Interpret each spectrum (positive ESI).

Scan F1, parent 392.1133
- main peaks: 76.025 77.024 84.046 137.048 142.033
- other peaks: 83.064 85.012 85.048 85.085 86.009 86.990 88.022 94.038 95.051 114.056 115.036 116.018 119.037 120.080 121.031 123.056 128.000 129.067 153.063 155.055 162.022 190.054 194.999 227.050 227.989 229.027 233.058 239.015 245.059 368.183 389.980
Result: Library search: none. No formula scored well. Low-mass fragments fit 114.056 C5H8NO2+, 95.051 C6H7O+. RT = 0.8 min

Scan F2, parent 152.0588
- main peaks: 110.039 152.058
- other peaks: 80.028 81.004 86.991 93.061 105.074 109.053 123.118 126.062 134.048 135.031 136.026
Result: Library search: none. No formula scored well. Losses from the precursor: H2O to 134.048, HNCO to 109.053. RT = 0.7 min

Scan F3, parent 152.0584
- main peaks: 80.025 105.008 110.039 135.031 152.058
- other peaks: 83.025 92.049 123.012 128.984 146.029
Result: Tentative composition C5H6N5O+. This scan alone may not settle the call. RT = 0.7 min

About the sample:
Source: Mus musculus
MS platform: maXis
This injection: material: heart tissue; health: chronic Trypanosoma cruzi infection (Chagas disease)
Study: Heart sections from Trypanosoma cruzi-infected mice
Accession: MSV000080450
